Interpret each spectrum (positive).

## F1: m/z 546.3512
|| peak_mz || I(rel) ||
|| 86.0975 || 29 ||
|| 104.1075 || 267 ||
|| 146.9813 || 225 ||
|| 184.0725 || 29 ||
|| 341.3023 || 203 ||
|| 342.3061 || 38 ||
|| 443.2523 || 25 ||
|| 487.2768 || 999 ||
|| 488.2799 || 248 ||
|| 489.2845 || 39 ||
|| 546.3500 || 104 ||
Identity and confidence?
Best ion formula, uncertain: C28H53NO7P+. This scan alone may not settle the call. tR 434 s.

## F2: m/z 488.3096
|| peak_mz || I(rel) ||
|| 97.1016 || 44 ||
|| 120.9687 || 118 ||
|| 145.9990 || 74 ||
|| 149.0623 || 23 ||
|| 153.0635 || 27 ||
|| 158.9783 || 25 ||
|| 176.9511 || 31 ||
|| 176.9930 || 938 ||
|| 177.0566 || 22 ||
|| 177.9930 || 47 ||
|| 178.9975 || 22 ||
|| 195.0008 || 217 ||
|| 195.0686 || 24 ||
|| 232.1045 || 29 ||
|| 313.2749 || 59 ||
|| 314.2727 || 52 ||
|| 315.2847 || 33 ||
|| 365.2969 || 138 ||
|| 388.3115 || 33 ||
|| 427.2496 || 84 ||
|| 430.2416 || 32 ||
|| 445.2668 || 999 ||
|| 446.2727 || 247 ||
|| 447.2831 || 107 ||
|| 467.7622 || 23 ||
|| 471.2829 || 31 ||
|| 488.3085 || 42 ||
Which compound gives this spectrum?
Likely the lipid LPE O-18:1 (C23H48NO6P, [M+Na]+). Estimated probability 0.71. tR 443 s.
Fragment ions: m/z 97.1016 C7H13+; m/z 120.9687 C2H2O4P+; m/z 176.9930 C3H7NaO5P+; m/z 313.2749 C19H37O3+; m/z 445.2668 C21H43NaO6P+ (C2H5N lost); m/z 447.2831 C21H45NaO6P+ (C2H3N lost); m/z 488.3085 C23H48NNaO6P+ precursor

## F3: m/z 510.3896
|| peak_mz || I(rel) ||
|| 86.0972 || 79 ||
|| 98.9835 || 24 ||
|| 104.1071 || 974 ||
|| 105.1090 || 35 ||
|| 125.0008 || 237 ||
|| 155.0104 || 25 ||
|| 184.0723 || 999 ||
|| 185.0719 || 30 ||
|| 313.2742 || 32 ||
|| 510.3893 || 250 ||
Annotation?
The ion is C26H57NO6P+. Class: Glycerophospholipids. Estimated probability 1.00. tR 444 s.
Fragment ions: m/z 86.0972 C5H12N+; m/z 104.1071 C5H14NO+; m/z 125.0008 C2H6O4P+; m/z 510.3893 C26H57NO6P+ precursor

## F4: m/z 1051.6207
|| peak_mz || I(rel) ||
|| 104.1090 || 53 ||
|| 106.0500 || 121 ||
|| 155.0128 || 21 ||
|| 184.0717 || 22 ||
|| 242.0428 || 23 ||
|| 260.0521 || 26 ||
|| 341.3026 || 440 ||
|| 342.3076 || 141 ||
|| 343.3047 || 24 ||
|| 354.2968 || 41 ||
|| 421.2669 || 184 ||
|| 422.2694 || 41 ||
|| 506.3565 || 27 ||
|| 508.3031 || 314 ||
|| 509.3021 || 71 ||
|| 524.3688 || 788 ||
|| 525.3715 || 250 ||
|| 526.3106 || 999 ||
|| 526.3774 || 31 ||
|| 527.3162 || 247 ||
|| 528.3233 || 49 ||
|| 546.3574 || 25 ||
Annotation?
Best ion formula, uncertain: C48H97N2O18P2+. Some main peaks are unassigned, so the spectrum may be mixed. tR 444 s.

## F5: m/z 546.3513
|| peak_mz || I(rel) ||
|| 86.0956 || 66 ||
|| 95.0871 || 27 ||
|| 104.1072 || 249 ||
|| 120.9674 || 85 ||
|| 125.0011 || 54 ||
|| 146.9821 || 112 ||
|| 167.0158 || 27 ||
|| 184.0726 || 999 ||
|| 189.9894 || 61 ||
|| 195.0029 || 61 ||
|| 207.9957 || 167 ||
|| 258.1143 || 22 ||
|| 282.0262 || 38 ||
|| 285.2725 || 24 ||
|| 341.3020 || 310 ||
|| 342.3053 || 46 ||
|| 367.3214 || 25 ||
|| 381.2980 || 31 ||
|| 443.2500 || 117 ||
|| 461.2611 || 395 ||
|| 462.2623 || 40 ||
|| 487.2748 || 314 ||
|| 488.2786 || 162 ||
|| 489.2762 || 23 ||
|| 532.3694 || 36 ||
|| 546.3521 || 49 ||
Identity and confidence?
The ion is C26H54NNaO7P+. tR 446 s.

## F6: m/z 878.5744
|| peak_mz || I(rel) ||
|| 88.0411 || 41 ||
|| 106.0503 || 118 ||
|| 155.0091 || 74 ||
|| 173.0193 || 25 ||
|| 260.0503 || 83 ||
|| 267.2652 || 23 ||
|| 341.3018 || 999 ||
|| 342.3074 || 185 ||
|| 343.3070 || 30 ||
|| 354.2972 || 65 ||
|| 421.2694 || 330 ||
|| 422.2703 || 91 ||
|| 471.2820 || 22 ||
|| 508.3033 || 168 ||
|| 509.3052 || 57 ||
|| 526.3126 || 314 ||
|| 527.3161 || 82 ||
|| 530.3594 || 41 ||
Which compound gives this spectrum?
Best ion formula, uncertain: C45H85NO13P+. This scan alone may not settle the call. tR 447 s.

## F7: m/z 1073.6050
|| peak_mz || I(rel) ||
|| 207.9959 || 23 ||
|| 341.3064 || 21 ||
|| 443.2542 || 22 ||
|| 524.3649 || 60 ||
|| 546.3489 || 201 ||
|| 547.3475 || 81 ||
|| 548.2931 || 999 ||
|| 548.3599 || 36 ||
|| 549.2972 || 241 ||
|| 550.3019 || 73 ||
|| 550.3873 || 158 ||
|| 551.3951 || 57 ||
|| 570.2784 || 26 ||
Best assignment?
Best ion formula, uncertain: C48H96N2NaO18P2+. This ion alone may not settle the call. Some main peaks are unassigned, so the spectrum may be mixed. tR 449 s.

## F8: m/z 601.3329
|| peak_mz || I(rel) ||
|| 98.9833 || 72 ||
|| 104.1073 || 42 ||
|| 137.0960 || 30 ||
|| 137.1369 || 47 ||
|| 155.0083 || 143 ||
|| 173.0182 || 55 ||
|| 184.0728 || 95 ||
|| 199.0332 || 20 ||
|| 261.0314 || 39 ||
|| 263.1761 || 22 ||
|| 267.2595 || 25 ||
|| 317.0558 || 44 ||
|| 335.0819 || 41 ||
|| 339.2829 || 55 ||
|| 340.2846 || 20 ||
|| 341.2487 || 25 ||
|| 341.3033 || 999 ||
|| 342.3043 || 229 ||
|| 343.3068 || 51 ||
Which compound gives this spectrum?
Best ion formula, uncertain: C27H54O12P+. This scan alone may not settle the call. tR 450 s.

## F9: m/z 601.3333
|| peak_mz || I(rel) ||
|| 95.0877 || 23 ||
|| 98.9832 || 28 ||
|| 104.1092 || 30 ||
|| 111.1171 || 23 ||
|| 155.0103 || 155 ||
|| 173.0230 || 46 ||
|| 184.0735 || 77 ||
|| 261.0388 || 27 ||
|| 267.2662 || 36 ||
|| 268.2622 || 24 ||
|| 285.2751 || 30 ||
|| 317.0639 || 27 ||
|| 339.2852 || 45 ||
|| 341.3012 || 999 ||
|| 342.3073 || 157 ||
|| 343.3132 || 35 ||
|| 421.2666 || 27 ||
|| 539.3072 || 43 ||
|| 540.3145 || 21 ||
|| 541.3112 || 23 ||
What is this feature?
Best ion formula, uncertain: C27H54O12P+. This scan alone may not settle the call. tR 451 s.

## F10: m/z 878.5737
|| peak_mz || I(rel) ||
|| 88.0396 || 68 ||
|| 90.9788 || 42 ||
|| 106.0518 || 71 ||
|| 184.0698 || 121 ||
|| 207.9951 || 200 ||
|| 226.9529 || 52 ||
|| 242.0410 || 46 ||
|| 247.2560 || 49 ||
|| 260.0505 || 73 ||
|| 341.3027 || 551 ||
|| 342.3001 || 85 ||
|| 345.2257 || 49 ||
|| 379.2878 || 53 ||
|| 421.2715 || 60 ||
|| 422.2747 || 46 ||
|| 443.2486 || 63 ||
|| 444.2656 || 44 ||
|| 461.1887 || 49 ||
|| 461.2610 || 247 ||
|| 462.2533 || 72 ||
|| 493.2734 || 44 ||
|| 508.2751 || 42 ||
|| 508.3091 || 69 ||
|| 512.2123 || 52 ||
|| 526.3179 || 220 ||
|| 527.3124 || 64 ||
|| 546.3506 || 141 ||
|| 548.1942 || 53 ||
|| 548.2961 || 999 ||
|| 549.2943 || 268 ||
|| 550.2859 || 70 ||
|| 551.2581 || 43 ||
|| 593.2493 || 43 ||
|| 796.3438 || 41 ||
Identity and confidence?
Likely formula C45H81O13P ([M+NH4]+, ion C45H85NO13P+). This scan alone may not settle the call. Estimated probability 0.71. tR 456 s.
Fragment ions: m/z 342.3001 C20H40NO3+; m/z 345.2257 C18H33O6+; m/z 421.2715 C21H42O6P+; m/z 422.2747 C20H40NO8+; m/z 444.2656 C26H39NO3P+; m/z 508.3091 C24H46NO10+; m/z 527.3124 C28H48O7P+

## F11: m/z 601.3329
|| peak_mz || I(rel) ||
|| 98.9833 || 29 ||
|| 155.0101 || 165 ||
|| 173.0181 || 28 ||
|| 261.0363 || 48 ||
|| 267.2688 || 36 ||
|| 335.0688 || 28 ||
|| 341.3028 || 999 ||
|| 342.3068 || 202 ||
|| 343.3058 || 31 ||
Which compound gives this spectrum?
Best ion formula, uncertain: C27H54O12P+. This scan alone may not settle the call. tR 458 s.

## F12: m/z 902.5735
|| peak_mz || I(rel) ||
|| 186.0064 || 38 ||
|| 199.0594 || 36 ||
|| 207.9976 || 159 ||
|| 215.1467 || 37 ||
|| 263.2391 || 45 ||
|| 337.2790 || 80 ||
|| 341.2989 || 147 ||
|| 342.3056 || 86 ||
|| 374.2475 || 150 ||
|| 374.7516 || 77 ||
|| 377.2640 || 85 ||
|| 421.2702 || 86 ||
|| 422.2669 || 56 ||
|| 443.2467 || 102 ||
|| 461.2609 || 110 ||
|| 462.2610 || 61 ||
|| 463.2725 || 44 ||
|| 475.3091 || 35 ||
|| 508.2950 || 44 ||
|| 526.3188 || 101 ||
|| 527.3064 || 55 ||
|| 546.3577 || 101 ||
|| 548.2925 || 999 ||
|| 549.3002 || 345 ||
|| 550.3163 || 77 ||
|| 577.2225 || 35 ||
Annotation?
Best ion formula, uncertain: C47H85NO13P+. tR 475 s.

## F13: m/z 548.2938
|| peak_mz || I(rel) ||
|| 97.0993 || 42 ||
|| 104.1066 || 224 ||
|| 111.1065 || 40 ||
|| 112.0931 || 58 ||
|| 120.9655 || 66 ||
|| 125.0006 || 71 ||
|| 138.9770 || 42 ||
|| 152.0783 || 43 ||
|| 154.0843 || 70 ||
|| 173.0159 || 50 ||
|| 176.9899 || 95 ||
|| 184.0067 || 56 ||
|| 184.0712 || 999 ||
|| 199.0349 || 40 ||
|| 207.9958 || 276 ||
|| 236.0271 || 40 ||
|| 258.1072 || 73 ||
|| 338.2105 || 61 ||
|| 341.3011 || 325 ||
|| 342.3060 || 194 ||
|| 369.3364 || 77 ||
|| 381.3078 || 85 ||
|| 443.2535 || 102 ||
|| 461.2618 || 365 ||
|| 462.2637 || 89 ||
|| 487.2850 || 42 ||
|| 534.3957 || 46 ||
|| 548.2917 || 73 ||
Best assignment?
Best ion formula, uncertain: C24H48NNaO9P+. Estimated probability 0.58. tR 482 s.
Fragment ions: m/z 104.1066 C5H14NO+; m/z 154.0843 C6H13NNaO2+; m/z 338.2105 C15H33NO5P+; m/z 369.3364 C23H45O3+; m/z 548.2917 C24H48NNaO9P+ precursor

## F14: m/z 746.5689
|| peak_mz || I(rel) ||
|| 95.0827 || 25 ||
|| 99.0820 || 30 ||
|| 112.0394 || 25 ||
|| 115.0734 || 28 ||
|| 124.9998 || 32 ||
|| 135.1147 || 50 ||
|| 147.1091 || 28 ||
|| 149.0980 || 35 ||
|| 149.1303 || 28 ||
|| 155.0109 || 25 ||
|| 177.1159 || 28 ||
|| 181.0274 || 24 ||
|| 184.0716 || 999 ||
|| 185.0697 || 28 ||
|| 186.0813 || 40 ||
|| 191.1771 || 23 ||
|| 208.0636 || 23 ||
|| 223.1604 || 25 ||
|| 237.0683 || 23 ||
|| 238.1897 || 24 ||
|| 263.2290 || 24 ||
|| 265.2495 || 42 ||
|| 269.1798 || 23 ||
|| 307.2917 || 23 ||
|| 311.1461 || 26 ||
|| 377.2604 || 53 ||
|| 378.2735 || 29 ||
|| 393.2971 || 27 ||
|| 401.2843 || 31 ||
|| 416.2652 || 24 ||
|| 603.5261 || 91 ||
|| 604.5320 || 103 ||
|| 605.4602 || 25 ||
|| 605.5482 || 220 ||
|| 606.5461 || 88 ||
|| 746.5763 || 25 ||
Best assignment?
The ion is C41H81NO8P+. tR 489 s.

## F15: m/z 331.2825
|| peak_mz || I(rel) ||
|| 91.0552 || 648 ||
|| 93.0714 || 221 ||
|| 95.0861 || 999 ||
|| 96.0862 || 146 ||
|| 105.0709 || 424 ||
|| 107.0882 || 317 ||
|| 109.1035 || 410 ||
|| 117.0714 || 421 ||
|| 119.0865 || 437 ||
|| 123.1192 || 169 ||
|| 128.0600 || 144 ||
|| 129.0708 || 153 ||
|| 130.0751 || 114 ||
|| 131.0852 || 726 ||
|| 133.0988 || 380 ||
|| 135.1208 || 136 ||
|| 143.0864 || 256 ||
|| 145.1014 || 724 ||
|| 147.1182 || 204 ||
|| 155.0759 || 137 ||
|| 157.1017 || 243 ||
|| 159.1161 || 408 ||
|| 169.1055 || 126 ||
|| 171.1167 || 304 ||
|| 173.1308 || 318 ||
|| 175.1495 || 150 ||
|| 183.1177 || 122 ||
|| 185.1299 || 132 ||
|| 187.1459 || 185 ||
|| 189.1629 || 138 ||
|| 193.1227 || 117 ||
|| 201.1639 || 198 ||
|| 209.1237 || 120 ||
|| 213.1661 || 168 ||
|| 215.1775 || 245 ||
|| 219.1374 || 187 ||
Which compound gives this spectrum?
The ion is C19H39O4+. This scan alone may not settle the call. tR 492 s.

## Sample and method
Source: Mus musculus
MS platform: maXis 4G
Study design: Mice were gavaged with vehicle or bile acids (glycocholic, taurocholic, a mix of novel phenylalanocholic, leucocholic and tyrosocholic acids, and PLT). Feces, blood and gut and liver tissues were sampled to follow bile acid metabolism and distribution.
Treatment: glycocholic acid gavage
Material: stomach
Extract: methanol-water (7:3)
Project: Bile acids gavage experiment
Keywords: bile acids, mice
